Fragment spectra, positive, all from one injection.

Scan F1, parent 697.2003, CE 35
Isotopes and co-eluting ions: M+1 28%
- dominant, 33-100%: 271.077 [C19H11O2+], 433.148 [C22H25O9+], 565.103 [C21H25O18+ loss of C10H12]
- intermediate, 8-33%: 403.123 [C17H23O11+]
- minor, 0-8%: 313.187, 367.148, 678.215, 679.298
Result: Ion formula probably C31H37O18+. A better scan would help confirm this. Estimated probability 0.72. Retention time: 43.2 min.

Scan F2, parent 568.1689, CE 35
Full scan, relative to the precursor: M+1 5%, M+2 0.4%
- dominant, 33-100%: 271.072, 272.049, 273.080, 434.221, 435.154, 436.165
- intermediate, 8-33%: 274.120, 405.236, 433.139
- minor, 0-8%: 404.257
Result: Formula candidates: C22H36NO12P2+, score 0.55. If C22H36NO12P2+: assigned ions: 436.165 C18H32NO7P2+, 433.139 C15H31O10P2+, 274.120 C12H21NO4P+, 273.080 C12H19O3P2+, 271.072 C12H16O5P+. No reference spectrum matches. Retention time: 45.2 min.

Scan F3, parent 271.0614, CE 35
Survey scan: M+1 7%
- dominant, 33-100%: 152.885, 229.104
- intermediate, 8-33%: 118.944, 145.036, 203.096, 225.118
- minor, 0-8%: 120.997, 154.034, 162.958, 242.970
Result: Ion formula probably C15H11O5+. Possibly formed in the source. Retention time: 45.3 min.

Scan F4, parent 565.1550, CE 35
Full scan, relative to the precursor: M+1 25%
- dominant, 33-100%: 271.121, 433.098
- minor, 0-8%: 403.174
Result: Composition C26H29O14+; not identified further. A better scan would help confirm this. Some main peaks are unassigned, so the spectrum may be mixed. Retention time: 45.4 min.

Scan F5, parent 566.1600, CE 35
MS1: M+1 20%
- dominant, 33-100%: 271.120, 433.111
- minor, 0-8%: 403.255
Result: Ion formula probably C26H29O14+. What was isolated is the M+1 isotope of that ion. Retention time: 45.5 min.

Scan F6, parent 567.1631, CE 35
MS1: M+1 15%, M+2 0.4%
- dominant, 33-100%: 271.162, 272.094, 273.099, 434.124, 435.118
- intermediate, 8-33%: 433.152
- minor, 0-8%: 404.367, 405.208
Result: Ion formula probably C26H29O14+. What was isolated is the M+2 isotope of that ion. Retention time: 45.5 min.

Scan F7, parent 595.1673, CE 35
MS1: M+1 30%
- dominant, 33-100%: 301.122 [C21H17O2+], 463.103 [C25H19O9+ loss of C2H12O6]
- minor, 0-8%: 433.247
Result: Composition C27H31O15+; not identified further. A better scan would help confirm this. Estimated probability 0.91. Retention time: 45.8 min.

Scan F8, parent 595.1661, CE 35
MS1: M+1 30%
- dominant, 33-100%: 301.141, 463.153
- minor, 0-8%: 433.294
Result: Ion formula probably C27H31O15+. A better scan would help confirm this. Retention time: 46.6 min.

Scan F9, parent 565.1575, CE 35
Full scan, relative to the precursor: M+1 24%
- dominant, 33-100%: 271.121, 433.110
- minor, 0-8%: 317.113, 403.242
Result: Ion formula probably C26H29O14+. A better scan would help confirm this. Some main peaks are unassigned, so the spectrum may be mixed. Retention time: 46.7 min.

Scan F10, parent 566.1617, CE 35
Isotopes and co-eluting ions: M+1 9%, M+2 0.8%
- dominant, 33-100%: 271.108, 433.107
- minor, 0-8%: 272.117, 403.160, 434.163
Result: Formula candidates: C25H32N3O8S2+, score 0.10. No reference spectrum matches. Retention time: 46.9 min.

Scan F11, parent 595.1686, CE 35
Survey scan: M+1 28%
- dominant, 33-100%: 301.092 [C13H17O8+], 463.091
- minor, 0-8%: 286.130, 433.288
Result: Ion formula probably C27H31O15+. A better scan would help confirm this. Estimated probability 0.87. Retention time: 47.0 min.
Chance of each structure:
  0.04 Peonidin 3-O-sambubioside, COc1cc(-c2[o+]c3cc(O)cc(O)c3cc2OC2OC(CO)C(O)C(O)C2OC2OCC(O)C(O)C2O)ccc1O as [M]+
  0.03 COc1cc(-c2[o+]c3cc(O)cc(O)c3cc2OC2OC(CO)C(OC3OC(CO)C(O)C3O)C(O)C2O)ccc1O as [M]+
  0.03 COc1ccc(-c2cc(=O)c3c(O)cc(OC4OC(CO)C(OC5OCC(O)C(O)C5O)C(O)C4O)cc3o2)cc1O as [M+H]+
  0.90 other

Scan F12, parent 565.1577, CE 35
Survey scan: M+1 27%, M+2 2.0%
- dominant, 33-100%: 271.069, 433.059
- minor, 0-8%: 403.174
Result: Ion formula probably C26H29O14+. A better scan would help confirm this. Some main peaks are unassigned, so the spectrum may be mixed. Retention time: 47.1 min.

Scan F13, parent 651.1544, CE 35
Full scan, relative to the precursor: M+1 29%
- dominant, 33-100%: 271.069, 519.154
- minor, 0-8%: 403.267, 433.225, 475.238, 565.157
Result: Ion formula probably C29H31O17+. A better scan would help confirm this. Some main peaks are unassigned, so the spectrum may be mixed. Retention time: 47.5 min.

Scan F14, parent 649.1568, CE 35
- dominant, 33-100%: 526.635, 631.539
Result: Ion formula probably C29H35Cl2N6O3S2+. A better scan would help confirm this. Some main peaks are unassigned, so the spectrum may be mixed. The spectrum may be mixed. Retention time: 47.7 min.

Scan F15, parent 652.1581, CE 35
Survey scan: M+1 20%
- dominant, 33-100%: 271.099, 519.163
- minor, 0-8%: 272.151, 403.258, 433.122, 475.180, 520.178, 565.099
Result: Ion formula probably C29H31O17+. What was isolated is the M+1 isotope of that ion. Retention time: 47.8 min.

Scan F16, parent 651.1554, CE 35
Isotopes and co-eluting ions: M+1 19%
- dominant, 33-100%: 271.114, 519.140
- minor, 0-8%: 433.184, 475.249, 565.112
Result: Ion formula probably C29H31O17+. A better scan would help confirm this. Retention time: 47.8 min.

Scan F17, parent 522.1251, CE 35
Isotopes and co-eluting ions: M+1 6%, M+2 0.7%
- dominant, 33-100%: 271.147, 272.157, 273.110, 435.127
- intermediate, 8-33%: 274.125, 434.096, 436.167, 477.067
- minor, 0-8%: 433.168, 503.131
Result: Losses from the precursor: C2H7N to 477.067. Formula candidates: C15H30N3O13P2+, score 0.77. If C15H30N3O13P2+: fragment formulas: 477.067 C13H23N2O13P2+, 274.125 C7H20N3O8+, 273.110 C9H22O7P+. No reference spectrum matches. Retention time: 49.9 min.

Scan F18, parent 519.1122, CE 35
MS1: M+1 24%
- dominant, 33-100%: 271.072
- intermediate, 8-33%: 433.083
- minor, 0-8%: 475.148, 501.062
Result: Ion formula probably C24H23O13+. A better scan would help confirm this. Some main peaks are unassigned, so the spectrum may be mixed. Retention time: 50.0 min.

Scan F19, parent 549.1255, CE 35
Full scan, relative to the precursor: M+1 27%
- dominant, 33-100%: 301.122 [C21H17O2+]
- minor, 0-8%: 463.079
Result: Tentatively Chrysoeriol 7-O-(6''-malonyl-glucoside), COc1cc(-c2cc(=O)c3c(O)cc(OC4OC(COC(=O)CC(=O)O)C(O)C(O)C4O)cc3o2)ccc1O or a related isomer (C25H24O14, [M+H]+). A better scan would help confirm this. Estimated probability 0.67. Retention time: 51.5 min.
Chance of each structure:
  0.13 Peonidin 3-(6''-malonyl-glucoside), COc1cc(-c2[o+]c3cc(O)cc(O)c3cc2OC2OC(COC(=O)CC(=O)O)C(O)C(O)C2O)ccc1O as [M]+
  0.07 Chrysoeriol 7-O-(6''-malonyl-glucoside), COc1cc(-c2cc(=O)c3c(O)cc(OC4OC(COC(=O)CC(=O)O)C(O)C(O)C4O)cc3o2)ccc1O as [M+H]+
  0.05 Luteolin 4'-methyl ether 7-(6''-malonylglucoside), COc1ccc(-c2cc(=O)c3c(O)cc(OC4OC(COC(=O)CC(=O)O)C(O)C(O)C4O)cc3o2)cc1O as [M+H]+
  0.75 other

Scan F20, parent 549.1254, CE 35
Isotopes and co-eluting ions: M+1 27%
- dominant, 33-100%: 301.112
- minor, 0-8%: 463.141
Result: Ion formula probably C25H25O14+. A better scan would help confirm this. Retention time: 51.6 min.

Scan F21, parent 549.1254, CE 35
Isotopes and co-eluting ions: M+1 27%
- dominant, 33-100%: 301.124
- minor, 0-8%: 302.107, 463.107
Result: Ion formula probably C25H25O14+. A better scan would help confirm this. Retention time: 51.6 min.

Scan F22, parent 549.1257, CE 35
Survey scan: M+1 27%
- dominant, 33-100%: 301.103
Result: Ion formula probably C25H25O14+. A better scan would help confirm this. Retention time: 51.6 min.

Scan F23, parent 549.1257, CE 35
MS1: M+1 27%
- dominant, 33-100%: 301.108 [C17H17O5+]
- minor, 0-8%: 302.145, 463.089
Result: Tentatively Chrysoeriol 7-O-(6''-malonyl-glucoside), COc1cc(-c2cc(=O)c3c(O)cc(OC4OC(COC(=O)CC(=O)O)C(O)C(O)C4O)cc3o2)ccc1O or a related isomer (C25H24O14, [M+H]+). A better scan would help confirm this. Estimated probability 0.67. Retention time: 51.6 min.
Chance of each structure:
  0.13 Peonidin 3-(6''-malonyl-glucoside), COc1cc(-c2[o+]c3cc(O)cc(O)c3cc2OC2OC(COC(=O)CC(=O)O)C(O)C(O)C2O)ccc1O as [M]+
  0.07 Chrysoeriol 7-O-(6''-malonyl-glucoside), COc1cc(-c2cc(=O)c3c(O)cc(OC4OC(COC(=O)CC(=O)O)C(O)C(O)C4O)cc3o2)ccc1O as [M+H]+
  0.05 Luteolin 4'-methyl ether 7-(6''-malonylglucoside), COc1ccc(-c2cc(=O)c3c(O)cc(OC4OC(COC(=O)CC(=O)O)C(O)C(O)C4O)cc3o2)cc1O as [M+H]+
  0.75 other

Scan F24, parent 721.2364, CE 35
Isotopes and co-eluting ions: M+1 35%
- dominant, 33-100%: 271.132 [C17H19O3+], 433.120 [C14H25O15+]
- intermediate, 8-33%: 559.212
Result: Ion formula probably C34H41O17+. A better scan would help confirm this. Estimated probability 0.71. Retention time: 51.8 min.

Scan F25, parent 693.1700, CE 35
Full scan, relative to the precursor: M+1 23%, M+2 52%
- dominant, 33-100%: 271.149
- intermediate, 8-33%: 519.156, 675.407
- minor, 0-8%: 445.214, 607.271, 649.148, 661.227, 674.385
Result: Formula candidates: C24H37O23+, score 0.31. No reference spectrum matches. Retention time: 52.0 min.

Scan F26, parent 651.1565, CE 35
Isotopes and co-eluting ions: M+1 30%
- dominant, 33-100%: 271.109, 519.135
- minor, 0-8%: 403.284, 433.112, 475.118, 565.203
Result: Composition C29H31O17+; not identified further. A better scan would help confirm this. Some main peaks are unassigned, so the spectrum may be mixed. Retention time: 53.4 min.

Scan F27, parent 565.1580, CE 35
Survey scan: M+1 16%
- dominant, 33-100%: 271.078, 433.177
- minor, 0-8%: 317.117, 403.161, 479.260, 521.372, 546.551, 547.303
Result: Ion formula probably C26H29O14+. A better scan would help confirm this. Some main peaks are unassigned, so the spectrum may be mixed. Retention time: 54.0 min.

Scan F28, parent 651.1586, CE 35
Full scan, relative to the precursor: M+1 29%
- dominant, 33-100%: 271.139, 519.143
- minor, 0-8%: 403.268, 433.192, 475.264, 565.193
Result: Composition C29H31O17+; not identified further. A better scan would help confirm this. Retention time: 55.1 min.

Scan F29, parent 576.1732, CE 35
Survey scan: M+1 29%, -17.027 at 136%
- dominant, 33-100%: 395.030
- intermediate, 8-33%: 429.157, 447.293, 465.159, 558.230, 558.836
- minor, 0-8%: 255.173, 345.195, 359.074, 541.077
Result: Formula candidates: C31H27N3NaO7+, score 0.22. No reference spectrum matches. Retention time: 56.8 min.

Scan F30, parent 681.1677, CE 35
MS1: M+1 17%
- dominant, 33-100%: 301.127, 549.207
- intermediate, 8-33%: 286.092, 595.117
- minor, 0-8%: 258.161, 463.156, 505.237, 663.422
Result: Formula candidates: C22H39N2O18P2+, score 0.12. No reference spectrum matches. Retention time: 59.6 min.

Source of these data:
Listed for the study as a whole: Petroselinum crispum, blank sample
Mass spectrometer: LTQ-FT (Thermo Fisher Scientific)
Run details: cultivar: Paramount; treatment: cultivation shelf grown, 34S labeled; organism: Petroselinum crispum
Data set: LC-MS analysis of parsley
